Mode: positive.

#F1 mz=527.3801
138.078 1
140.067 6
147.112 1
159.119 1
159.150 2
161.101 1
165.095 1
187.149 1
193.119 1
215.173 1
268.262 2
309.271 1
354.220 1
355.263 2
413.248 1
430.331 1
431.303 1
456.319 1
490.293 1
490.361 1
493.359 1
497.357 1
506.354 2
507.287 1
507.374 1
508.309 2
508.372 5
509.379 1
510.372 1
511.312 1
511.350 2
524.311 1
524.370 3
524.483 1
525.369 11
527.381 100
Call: The ion is C30H52N2NaO4+. Another ion of the same compound would help confirm this. Retention 309 s.

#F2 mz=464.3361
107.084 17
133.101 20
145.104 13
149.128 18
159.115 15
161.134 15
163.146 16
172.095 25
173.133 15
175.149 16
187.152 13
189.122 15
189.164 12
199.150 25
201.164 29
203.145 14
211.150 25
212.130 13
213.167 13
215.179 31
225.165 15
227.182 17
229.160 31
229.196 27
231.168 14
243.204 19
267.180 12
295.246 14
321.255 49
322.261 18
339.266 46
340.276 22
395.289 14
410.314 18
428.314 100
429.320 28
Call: Likely Ala-DCA, CC(NC(=O)CCC(C)C1CCC2C3CCC4CC(O)CCC4(C)C3CC(O)C12C)C(=O)O or a close isomer (C27H45NO5, [M+H]+). Likely class: Steroids and steroid derivatives. A better scan would help confirm this. Retention 309 s.
Peak assignments: 428.314 = C27H42NO3+ loss of 2 H2O | 339.266 = C24H35O+ | 322.261 = C16H36NO5+ | 321.255 = C24H33+ | 229.196 = C17H25+ | 229.160 = C16H21O+ | 225.165 = C17H21+ | 215.179 = C16H23+ | 203.145 = C14H19O+ | 201.164 = C15H21+ | 189.164 = C14H21+ | 175.149 = C13H19+ | 173.133 = C13H17+ | 172.095 = C8H14NO3+ | 133.101 = C10H13+
Chance of each structure for C27H45NO5 [M+H]+: Ala-DCA, CC(NC(=O)CCC(C)C1CCC2C3CCC4CC(O)CCC4(C)C3CC(O)C12C)C(=O)O: 15% | CC(CCC(=O)N(C)CC(=O)O)C1CCC2C3C(O)CC4CCCCC4(C)C3CC(O)C12C: 4% | CC(CCC(=O)N(C)CC(=O)O)C1CCC2C3CCC4CC(O)CCC4(C)C3CC(O)C12C: 3% | other: 78%

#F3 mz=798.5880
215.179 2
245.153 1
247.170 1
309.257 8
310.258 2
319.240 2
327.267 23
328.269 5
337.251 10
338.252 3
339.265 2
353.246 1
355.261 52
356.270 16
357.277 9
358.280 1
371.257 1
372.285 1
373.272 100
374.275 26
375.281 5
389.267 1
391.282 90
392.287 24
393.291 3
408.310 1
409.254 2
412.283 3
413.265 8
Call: Tentative composition C48H80NO8+. Another ion of the same compound would help confirm this. Retention 310 s.
Peak assignments: 413.265 = C26H37O4+ | 391.282 = C24H39O4+ | 373.272 = C24H37O3+ | 357.277 = C24H37O2+ | 355.261 = C24H35O2+ | 337.251 = C24H33O+ | 327.267 = C23H35O+ | 309.257 = C23H33+

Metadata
Source given for the study: animalia
Acquired on: maXis
Preparation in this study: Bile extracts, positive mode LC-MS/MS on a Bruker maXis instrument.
Material: bile
Method: positive mode LC-MS/MS, maXis
Project: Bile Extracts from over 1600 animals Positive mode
Tags: Bile Acids, Animals, Bile Salts
